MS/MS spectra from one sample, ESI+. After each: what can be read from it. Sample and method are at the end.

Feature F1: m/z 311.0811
**STRONG [20-100%]** 108.045 [C6H6NO+] 156.012 [C6H6NO2S+ from *S(=O)(=O)c1ccc(N)cc1] 156.077 [C6H10N3O2+ from *Nc1cc(OC)nc(OC)n1]
**MEDIUM [5-20%]** 92.050 [C6H6N+ from *c1ccc(N)cc1] 154.062 [C6H8N3O2+ from *Nc1cc(OC)nc(OC)n1] 155.068 173.058 218.022 [C6H8N3O4S+ from *S(=O)(=O)Nc1cc(OC)nc(OC)n1] 245.104 [C12H13N4O2+ loss of H2O2S] 311.081 [C12H15N4O4S+ (precursor)]
**WEAK [0-5%]** 109.048 127.052 141.054 [C7H9O3+ loss of C5H6N4OS] 157.049 157.080 230.079
ID: Likely Sulfadimethoxine, COc1cc(NS(=O)(=O)c2ccc(N)cc2)nc(OC)n1 (C12H14N4O4S, [M+H]+). Confidence 0.79. RT 4.4 min.
Structure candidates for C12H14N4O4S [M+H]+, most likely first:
- Sulfadimethoxine, COc1cc(NS(=O)(=O)c2ccc(N)cc2)nc(OC)n1: 79%
- sulphamoprine, COc1cc(OC)nc(NS(=O)(=O)c2ccc(N)cc2)n1: 9%
- Sulfadoxine, COc1ncnc(NS(=O)(=O)c2ccc(N)cc2)c1OC: 5%
- not listed: 7%

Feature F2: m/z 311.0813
**STRONG [20-100%]** 108.046 156.010 [C4H4N4OS+•] 156.077 [C6H10N3O2+ loss of C6H5NO2S] 311.080 [C12H15N4O4S+ (precursor)]
**MEDIUM [5-20%]** 92.051 100.992 128.986 141.052 146.997 154.063 155.070 [C8H11O3+ loss of C4H4N4OS] 157.050 157.082 165.008 173.059 183.019 191.024 [C4H7N4O3S+ loss of C8H8O] 209.034 218.025 [C9H6N4OS+•] 230.084 245.102 [C12H13N4O2+ loss of H2O2S]
**WEAK [0-5%]** 157.018 [C4H5N4OS+ loss of C8H10O3]
ID: Tentatively Sulfadimethoxine, COc1cc(NS(=O)(=O)c2ccc(N)cc2)nc(OC)n1 or a related isomer (C12H14N4O4S, [M+H]+). Class: Benzene and substituted derivatives. Confidence 0.62. RT 4.3 min.
Structure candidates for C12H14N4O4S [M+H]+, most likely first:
- Sulfadimethoxine, COc1cc(NS(=O)(=O)c2ccc(N)cc2)nc(OC)n1: 26%
- Sulfadoxine, COc1ncnc(NS(=O)(=O)c2ccc(N)cc2)c1OC: 25%
- sulphamoprine, COc1cc(OC)nc(NS(=O)(=O)c2ccc(N)cc2)n1: 16%
- not listed: 33%

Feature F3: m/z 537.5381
**STRONG [20-100%]** 282.280 [C18H36NO+] 283.286
**MEDIUM [5-20%]** 281.297 299.308 537.536 [C34H69N2O2+ (precursor)]
**WEAK [0-5%]** 135.004 152.972 195.973 284.287 300.305
ID: Tentatively N-[2-(hexadecanoylamino)ethyl]hexadecanamide, CCCCCCCCCCCCCCCC(=O)NCCNC(=O)CCCCCCCCCCCCCCC or a related isomer (C34H68N2O2, [M+H]+). A better scan would help confirm this. Confidence 0.51. RT 11.9 min.
Structure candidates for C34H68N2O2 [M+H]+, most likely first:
- N-[2-(hexadecanoylamino)ethyl]hexadecanamide, CCCCCCCCCCCCCCCC(=O)NCCNC(=O)CCCCCCCCCCCCCCC: 51%
- not listed: 49%

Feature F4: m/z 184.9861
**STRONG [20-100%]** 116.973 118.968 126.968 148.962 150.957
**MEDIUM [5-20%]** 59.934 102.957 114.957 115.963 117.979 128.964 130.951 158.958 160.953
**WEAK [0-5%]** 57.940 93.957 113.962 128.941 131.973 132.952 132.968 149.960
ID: Likely inorganic or metal-containing ion. Confidence 0.80. RT 13.2 min.

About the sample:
Instrument: maXis
Method: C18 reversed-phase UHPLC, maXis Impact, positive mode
Run type: blank
Dataset: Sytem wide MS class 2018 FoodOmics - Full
